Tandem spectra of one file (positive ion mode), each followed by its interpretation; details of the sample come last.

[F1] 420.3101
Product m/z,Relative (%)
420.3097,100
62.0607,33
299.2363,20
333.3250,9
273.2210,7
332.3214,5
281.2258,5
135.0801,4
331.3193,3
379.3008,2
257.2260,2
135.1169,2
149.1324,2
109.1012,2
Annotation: Tentative composition C25H42NO4+. Eluted at 5.7 min.
Peak assignments: 420.3097 C25H42NO4+ precursor | 299.2363 C21H31O+ loss of C4H11NO3 | 273.2210 C19H29O+ loss of C6H13NO3 | 257.2260 C19H29+ loss of C6H13NO4 | 149.1324 C11H17+ | 135.1169 C10H15+ | 135.0801 C9H11O+ | 109.1012 C8H13+ | 62.0607 C2H8NO+

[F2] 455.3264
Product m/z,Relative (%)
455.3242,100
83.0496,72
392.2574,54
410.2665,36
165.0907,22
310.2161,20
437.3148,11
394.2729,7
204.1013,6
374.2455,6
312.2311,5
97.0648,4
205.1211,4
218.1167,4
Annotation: C28H43N2O3+; most likely C28H42N2O3 as [M+H]+. No structure assigned. Likely class: Steroids and steroid derivatives. Eluted at 5.7 min.
Peak assignments: 455.3242 C28H43N2O3+ precursor | 437.3148 C28H41N2O2+ loss of H2O | 394.2729 C26H36NO2+ loss of C2H7NO | 392.2574 C26H34NO2+ loss of C2H9NO | 312.2311 C21H30NO+ loss of C7H13NO2 | 310.2161 C21H28NO+ loss of C7H15NO2 | 218.1167 C13H16NO2+ | 204.1013 C12H14NO2+ | 165.0907 C10H13O2+ | 97.0648 C6H9O+ | 83.0496 C5H7O+

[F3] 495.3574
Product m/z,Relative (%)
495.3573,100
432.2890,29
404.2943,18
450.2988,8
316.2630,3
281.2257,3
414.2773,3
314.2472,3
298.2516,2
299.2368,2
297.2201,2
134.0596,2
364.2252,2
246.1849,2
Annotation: C31H47N2O3+; most likely C31H46N2O3 as [M+H]+. No structure assigned. Likely class: Steroids and steroid derivatives. Eluted at 5.7 min.
Peak assignments: 495.3573 C31H47N2O3+ precursor | 450.2988 C29H40NO3+ loss of C2H7N | 432.2890 C29H38NO2+ loss of C2H9NO | 404.2943 C28H38NO+ loss of C3H9NO2 | 316.2630 C21H34NO+ loss of C10H13NO2 | 314.2472 C21H32NO+ loss of C10H15NO2 | 299.2368 C21H31O+ loss of C10H16N2O2 | 281.2257 C21H29+ | 246.1849 C16H24NO+ | 134.0596 C8H8NO+

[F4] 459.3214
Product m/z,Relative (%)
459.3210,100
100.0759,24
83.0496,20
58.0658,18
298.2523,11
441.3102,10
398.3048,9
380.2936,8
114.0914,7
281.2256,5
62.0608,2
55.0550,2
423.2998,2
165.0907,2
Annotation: Tentative composition C27H43N2O4+. Eluted at 5.8 min.
Peak assignments: 459.3210 C27H43N2O4+ precursor | 441.3102 C27H41N2O3+ loss of H2O | 423.2998 C27H39N2O2+ loss of 2 H2O | 398.3048 C26H40NO2+ loss of CH3NO2 | 380.2936 C26H38NO+ loss of CH5NO3 | 298.2523 C21H32N+ loss of C6H11NO4 | 281.2256 C21H29+ loss of C6H14N2O4 | 165.0907 C10H13O2+ | 114.0914 C6H12NO+ | 100.0759 C5H10NO+ | 83.0496 C5H7O+ | 62.0608 C2H8NO+ | 58.0658 C3H8N+ | 55.0550 C4H7+

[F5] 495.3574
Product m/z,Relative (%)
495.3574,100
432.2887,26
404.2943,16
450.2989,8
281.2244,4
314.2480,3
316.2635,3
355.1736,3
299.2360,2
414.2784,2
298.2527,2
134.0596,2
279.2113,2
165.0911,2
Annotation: C31H47N2O3+; most likely C31H46N2O3 as [M+H]+. No structure assigned. Likely class: Steroids and steroid derivatives. Eluted at 5.8 min.
Peak assignments: 495.3574 C31H47N2O3+ precursor | 450.2989 C29H40NO3+ loss of C2H7N | 432.2887 C29H38NO2+ loss of C2H9NO | 414.2784 C29H36NO+ loss of C2H11NO2 | 404.2943 C28H38NO+ loss of C3H9NO2 | 316.2635 C21H34NO+ loss of C10H13NO2 | 314.2480 C21H32NO+ loss of C10H15NO2 | 299.2360 C21H31O+ loss of C10H16N2O2 | 298.2527 C21H32N+ loss of C10H15NO3 | 279.2113 C21H27+ | 165.0911 C10H13O2+ | 134.0596 C8H8NO+

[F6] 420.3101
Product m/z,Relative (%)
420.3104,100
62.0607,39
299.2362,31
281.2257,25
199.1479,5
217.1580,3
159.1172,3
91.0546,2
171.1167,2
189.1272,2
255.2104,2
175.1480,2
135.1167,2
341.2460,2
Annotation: Tentative composition C25H42NO4+. Eluted at 5.8 min.
Peak assignments: 420.3104 C25H42NO4+ precursor | 299.2362 C21H31O+ loss of C4H11NO3 | 255.2104 C19H27+ loss of C6H15NO4 | 217.1580 C15H21O+ | 199.1479 C15H19+ | 189.1272 C13H17O+ | 175.1480 C13H19+ | 171.1167 C13H15+ | 159.1172 C12H15+ | 135.1167 C10H15+ | 91.0546 C7H7+ | 62.0607 C2H8NO+

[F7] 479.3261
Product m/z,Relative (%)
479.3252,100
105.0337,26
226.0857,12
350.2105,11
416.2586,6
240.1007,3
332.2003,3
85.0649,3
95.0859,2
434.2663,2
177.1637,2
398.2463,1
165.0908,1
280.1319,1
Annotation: C30H43N2O3+; most likely C30H42N2O3 as [M+H]+. No structure assigned. Likely class: Steroids and steroid derivatives. Eluted at 5.8 min.
Peak assignments: 479.3252 C30H43N2O3+ precursor | 416.2586 C28H34NO2+ loss of C2H9NO | 350.2105 C23H28NO2+ loss of C7H15NO | 332.2003 C23H26NO+ loss of C7H17NO2 | 226.0857 C14H12NO2+ | 177.1637 C13H21+ | 165.0908 C10H13O2+ | 105.0337 C7H5O+ | 95.0859 C7H11+ | 85.0649 C5H9O+

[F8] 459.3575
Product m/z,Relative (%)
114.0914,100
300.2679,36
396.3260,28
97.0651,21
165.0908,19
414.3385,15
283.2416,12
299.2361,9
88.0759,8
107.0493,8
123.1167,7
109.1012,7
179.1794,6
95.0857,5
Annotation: C28H47N2O3+; most likely C28H46N2O3 as [M+H]+. No structure assigned. Eluted at 5.8 min.
Peak assignments: 396.3260 C27H42NO+ loss of CH5NO2 | 300.2679 C21H34N+ loss of C7H13NO3 | 299.2361 C21H31O+ loss of C7H16N2O2 | 283.2416 C21H31+ loss of C7H16N2O3 | 179.1794 C13H23+ | 165.0908 C10H13O2+ | 123.1167 C9H15+ | 114.0914 C6H12NO+ | 109.1012 C8H13+ | 107.0493 C7H7O+ | 97.0651 C6H9O+ | 95.0857 C7H11+ | 88.0759 C4H10NO+

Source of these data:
Organism or sample type: Sarcococca ruscifolia
MS platform: Orbitrap Fusion
Material: stem
Setting: botanical garden, adult live plants
Data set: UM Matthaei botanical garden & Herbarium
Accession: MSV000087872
